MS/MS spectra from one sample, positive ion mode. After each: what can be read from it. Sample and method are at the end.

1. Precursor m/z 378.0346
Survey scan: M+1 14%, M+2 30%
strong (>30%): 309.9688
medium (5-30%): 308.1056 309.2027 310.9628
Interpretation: Reads as inorganic or metal-containing ion. Confidence 0.80. tR 9.3 min. Energy setting: 35.

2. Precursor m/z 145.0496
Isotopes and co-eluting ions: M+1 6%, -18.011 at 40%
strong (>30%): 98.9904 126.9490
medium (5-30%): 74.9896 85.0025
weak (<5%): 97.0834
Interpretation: Ion formula probably C6H9O4+. A better scan would help confirm this. Some main peaks are unassigned, so the spectrum may be mixed. tR 9.2 min. Energy setting: 35.

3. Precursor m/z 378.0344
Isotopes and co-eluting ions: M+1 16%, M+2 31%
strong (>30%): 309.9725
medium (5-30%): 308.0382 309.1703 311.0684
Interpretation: Reads as inorganic or metal-containing ion. A better scan would help confirm this. Confidence 0.78. tR 9.3 min. Energy setting: 35.

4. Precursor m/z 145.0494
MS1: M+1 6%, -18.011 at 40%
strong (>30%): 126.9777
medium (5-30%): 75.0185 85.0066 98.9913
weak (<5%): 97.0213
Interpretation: Ion formula probably C6H9O4+. Some main peaks are unassigned, so the spectrum may be mixed. tR 9.3 min. Energy setting: 35.

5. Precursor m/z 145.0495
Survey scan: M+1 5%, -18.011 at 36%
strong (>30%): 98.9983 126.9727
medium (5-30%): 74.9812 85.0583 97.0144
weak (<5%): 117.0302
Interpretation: Ion formula probably C6H9O4+. A better scan would help confirm this. Some main peaks are unassigned, so the spectrum may be mixed. tR 9.1 min. Energy setting: 35.

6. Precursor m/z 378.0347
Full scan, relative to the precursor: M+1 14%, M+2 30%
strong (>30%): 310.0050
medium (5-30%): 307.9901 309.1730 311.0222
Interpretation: Reads as inorganic or metal-containing ion. A better scan would help confirm this. Confidence 0.78. tR 9.2 min. Energy setting: 35.

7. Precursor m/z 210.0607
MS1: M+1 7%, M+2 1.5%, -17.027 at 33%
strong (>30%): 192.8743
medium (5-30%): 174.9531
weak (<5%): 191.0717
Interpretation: Reads as inorganic or metal-containing ion. A better scan would help confirm this. Confidence 0.78. tR 9.2 min. Energy setting: 35.

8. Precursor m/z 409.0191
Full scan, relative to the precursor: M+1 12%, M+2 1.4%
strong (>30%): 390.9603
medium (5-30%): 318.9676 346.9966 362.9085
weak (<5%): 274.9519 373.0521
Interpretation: Reads as inorganic or metal-containing ion. A better scan would help confirm this. Confidence 0.78. tR 9.2 min. Energy setting: 35.

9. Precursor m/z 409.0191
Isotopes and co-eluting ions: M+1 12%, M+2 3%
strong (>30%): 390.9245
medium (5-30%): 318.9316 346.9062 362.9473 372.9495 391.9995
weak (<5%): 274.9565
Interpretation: Reads as inorganic or metal-containing ion. A better scan would help confirm this. Confidence 0.78. tR 9.3 min. Energy setting: 35.

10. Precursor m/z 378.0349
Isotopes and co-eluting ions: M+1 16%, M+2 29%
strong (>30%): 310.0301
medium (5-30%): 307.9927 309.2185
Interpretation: Reads as inorganic or metal-containing ion. A better scan would help confirm this. Confidence 0.78. tR 9.2 min. Energy setting: 35.

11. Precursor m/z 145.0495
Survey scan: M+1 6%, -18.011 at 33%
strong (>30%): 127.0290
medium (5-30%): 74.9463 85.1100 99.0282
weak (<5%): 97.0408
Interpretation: Ion formula probably C6H9O4+. A better scan would help confirm this. Some main peaks are unassigned, so the spectrum may be mixed. tR 9.2 min. Energy setting: 35.

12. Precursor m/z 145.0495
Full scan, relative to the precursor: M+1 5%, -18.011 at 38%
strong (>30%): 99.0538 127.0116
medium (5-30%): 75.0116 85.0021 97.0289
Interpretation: Ion formula probably C6H9O4+. A better scan would help confirm this. Some main peaks are unassigned, so the spectrum may be mixed. tR 9.3 min. Energy setting: 35.

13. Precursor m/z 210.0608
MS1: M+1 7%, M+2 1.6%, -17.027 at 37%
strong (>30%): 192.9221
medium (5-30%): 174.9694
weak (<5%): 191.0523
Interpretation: Reads as inorganic or metal-containing ion. A better scan would help confirm this. Confidence 0.78. tR 9.2 min. Energy setting: 35.

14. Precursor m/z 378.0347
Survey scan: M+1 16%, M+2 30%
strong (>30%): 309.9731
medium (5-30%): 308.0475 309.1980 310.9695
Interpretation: Reads as inorganic or metal-containing ion. A better scan would help confirm this. Confidence 0.78. tR 9.2 min. Energy setting: 35.

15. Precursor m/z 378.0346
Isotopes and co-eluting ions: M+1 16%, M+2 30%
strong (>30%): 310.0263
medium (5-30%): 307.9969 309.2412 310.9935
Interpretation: Reads as inorganic or metal-containing ion. A better scan would help confirm this. Confidence 0.78. tR 9.3 min. Energy setting: 35.

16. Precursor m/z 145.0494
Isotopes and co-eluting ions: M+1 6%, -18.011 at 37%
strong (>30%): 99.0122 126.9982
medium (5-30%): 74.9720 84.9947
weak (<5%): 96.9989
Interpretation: Ion formula probably C6H9O4+. Some main peaks are unassigned, so the spectrum may be mixed. tR 9.3 min. Energy setting: 35.

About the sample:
Listed for the study as a whole: Jatropha curcas, blank sample
Instrument: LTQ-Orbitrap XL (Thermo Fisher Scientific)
Sample: organism: Jatropha curcas; isolate: KDRI2022_SE15_JC0003; dev stage: stage 3; tissue: fruit
Data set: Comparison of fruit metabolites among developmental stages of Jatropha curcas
